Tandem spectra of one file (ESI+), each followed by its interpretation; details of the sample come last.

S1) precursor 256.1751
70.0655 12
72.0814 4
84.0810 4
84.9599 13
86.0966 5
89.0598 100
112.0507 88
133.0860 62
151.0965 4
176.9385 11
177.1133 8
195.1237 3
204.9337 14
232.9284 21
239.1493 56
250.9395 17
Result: Neutral losses: NH3 to 239.1493. Fragments: 239.1493 C10H23O6+, 177.1133 C8H17O4+, 133.0860 C6H13O3+, 89.0598 C4H9O2+. Likely pentaethylene glycol, OCCOCCOCCOCCOCCO (C10H22O6, [M+NH4]+). (p = 0.80). Retention 0.9 min.
Possible structures for C10H22O6 [M+NH4]+ (probability): pentaethylene glycol, OCCOCCOCCOCCOCCO 0.80; something else 0.20

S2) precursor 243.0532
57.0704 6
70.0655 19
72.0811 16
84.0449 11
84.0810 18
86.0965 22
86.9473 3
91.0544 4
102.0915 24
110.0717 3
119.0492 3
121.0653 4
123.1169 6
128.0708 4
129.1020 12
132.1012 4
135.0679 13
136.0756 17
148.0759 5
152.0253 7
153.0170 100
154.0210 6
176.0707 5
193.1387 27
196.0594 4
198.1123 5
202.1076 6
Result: Best ion formula, uncertain: C11H12KN2O2+. This ion alone may not settle the call. Retention 0.9 min.

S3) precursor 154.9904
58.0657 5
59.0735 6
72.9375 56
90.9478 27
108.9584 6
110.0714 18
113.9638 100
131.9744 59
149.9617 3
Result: Reads as inorganic or metal-containing ion. (p = 0.80). Retention 0.9 min.

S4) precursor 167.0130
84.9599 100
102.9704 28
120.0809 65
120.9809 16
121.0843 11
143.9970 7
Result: Likely calcium adduct ion: CaC5H7N2O2+. (p = 0.86). Retention 0.9 min.

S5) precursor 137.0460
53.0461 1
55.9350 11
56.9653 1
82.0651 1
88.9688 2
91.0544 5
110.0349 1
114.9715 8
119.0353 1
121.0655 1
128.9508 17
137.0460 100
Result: Best ion formula, uncertain: C5H5N4O+. This scan alone may not settle the call. Retention 0.9 min.

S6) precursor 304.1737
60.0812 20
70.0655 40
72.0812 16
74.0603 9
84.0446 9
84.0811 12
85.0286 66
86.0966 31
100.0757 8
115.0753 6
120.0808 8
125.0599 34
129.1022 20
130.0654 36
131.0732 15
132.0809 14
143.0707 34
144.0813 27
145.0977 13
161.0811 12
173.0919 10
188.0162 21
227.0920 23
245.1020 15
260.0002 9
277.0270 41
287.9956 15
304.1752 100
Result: Fragments: 143.0707 C7H11O3+, 130.0654 C9H8N+, 125.0599 C7H9O2+, 86.0966 C5H12N+, 85.0286 C4H5O2+, 70.0655 C4H8N+. Ion C14H26NO6+, likely [M+H]+ of C14H25NO6; structure open. (p = 0.84). Retention 0.9 min.

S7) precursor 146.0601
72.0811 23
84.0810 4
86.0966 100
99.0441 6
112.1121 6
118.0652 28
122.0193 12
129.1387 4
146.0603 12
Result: Neutral losses: CO to 118.0652. Composition C9H8NO+; not identified further. Some main peaks are unassigned, so the spectrum may be mixed. Retention 0.9 min.

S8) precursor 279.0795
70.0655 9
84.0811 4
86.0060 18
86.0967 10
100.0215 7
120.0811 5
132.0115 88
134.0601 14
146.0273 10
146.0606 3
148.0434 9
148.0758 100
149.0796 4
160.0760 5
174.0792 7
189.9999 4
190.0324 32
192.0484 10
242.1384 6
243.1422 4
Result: [M+H]+ of C13H14N2O3S; best candidate, uncertain: O=C(O)C1CSC(Cc2c[nH]c3ccc(O)cc23)N1. (p = 0.66). Retention 0.9 min.
Possible structures for C13H14N2O3S [M+H]+ (probability): O=C(O)C1CSC(Cc2c[nH]c3ccc(O)cc23)N1 0.66; something else 0.34

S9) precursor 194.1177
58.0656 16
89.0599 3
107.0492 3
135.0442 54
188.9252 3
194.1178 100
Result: Neutral losses: C3H9N to 135.0442. Assigned ions: 135.0442 C8H7O2+, 107.0492 C7H7O+, 58.0656 C3H8N+. [M]+ of C11H16NO2; best candidate, uncertain: (4-carboxyphenyl)methyl-trimethylazanium, C[N+](C)(C)Cc1ccc(C(=O)O)cc1. (p = 0.57). Retention 0.9 min.
Possible structures for C11H16NO2 [M]+ (probability): (4-carboxyphenyl)methyl-trimethylazanium, C[N+](C)(C)Cc1ccc(C(=O)O)cc1 0.57; (3-carboxyphenyl)methyl-trimethylazanium, C[N+](C)(C)Cc1cccc(C(=O)O)c1 0.06; something else 0.37

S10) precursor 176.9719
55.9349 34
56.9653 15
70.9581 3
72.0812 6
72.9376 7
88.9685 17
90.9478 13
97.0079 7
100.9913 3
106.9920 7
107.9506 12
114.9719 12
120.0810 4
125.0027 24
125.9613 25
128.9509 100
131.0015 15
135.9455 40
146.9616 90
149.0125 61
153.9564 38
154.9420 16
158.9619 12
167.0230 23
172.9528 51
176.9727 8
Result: Reads as inorganic or metal-containing ion. (p = 0.80). Retention 1.0 min.

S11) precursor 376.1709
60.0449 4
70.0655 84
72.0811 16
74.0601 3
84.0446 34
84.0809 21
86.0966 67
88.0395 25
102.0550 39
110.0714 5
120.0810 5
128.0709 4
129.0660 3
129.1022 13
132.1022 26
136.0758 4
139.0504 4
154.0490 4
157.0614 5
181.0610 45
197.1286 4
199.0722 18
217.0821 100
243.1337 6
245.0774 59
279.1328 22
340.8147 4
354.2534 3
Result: Peaks explained: 217.0821 C8H13N2O5+, 70.0655 C4H8N+. Ion C15H26N3O8+, likely [M+H]+ of C15H25N3O8; structure open. Class: Polypeptides. (p = 0.96). Retention 1.0 min.
Possible structures for C15H25N3O8 [M+H]+ (probability): Asp-Glu-Ile, CCC(C)C(NC(=O)C(CCC(=O)O)NC(=O)C(N)CC(=O)O)C(=O)O 0.12; Asp-Glu-Leu, CC(C)CC(NC(=O)C(CCC(=O)O)NC(=O)C(N)CC(=O)O)C(=O)O 0.10; Glu-Asp-Leu, CC(C)CC(NC(=O)C(CC(=O)O)NC(=O)C(N)CCC(=O)O)C(=O)O 0.03; something else 0.75

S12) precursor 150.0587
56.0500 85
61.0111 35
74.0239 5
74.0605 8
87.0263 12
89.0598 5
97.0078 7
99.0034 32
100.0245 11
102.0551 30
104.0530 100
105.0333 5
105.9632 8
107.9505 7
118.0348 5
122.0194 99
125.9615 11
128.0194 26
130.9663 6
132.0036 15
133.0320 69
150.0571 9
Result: Neutral losses: NH3 to 133.0320, CH2O2 to 104.0530, CH4S to 102.0551. Fragments: 133.0320 C5H9O2S+, 104.0530 C4H10NS+, 61.0111 C2H5S+, 56.0500 C3H6N+. [M+H]+ of C5H11NO2S; best candidate, uncertain: Methionine, CSCCC(N)C(=O)O. Class: Carboxylic acids and derivatives. (p = 0.62). Retention 1.0 min.
Possible structures for C5H11NO2S [M+H]+ (probability): Methionine, CSCCC(N)C(=O)O 0.62; something else 0.38

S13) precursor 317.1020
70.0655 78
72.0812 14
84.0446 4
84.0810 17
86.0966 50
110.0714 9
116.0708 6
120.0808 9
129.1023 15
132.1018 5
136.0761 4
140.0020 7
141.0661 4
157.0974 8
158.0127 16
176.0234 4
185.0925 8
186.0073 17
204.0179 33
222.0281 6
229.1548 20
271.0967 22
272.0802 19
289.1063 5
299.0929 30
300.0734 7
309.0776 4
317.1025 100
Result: Neutral losses: H2O to 299.0929, CH3NO to 272.0802, CH2O2 to 271.0967. Low-mass fragments fit 157.0974 C7H13N2O2+, 129.1023 C6H13N2O+, 120.0808 C8H10N+, 110.0714 C5H8N3+, 86.0966 C5H12N+, 84.0810 C5H10N+, 72.0812 C4H10N+, 70.0655 C4H8N+. Possible markers: 86.0966 (leucine or isoleucine immonium), 84.0810 (lysine or pipecolate immonium), 70.0655 (proline immonium). Retention 1.0 min.

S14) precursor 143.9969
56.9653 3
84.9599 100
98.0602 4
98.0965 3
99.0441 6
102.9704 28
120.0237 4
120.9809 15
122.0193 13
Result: Reads as inorganic or metal-containing ion. (p = 0.80). Retention 1.0 min.

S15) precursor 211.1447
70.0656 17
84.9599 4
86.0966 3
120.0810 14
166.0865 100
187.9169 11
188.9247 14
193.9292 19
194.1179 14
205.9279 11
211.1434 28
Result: Neutral losses: NH3 to 194.1179, C2H7N to 166.0865, C3H9NO2 to 120.0810. Fragments: 194.1179 C11H16NO2+, 166.0865 C9H12NO2+, 120.0810 C8H10N+, 70.0656 C4H8N+. Best ion formula, uncertain: C11H19N2O2+. (p = 0.67). Retention 1.0 min.
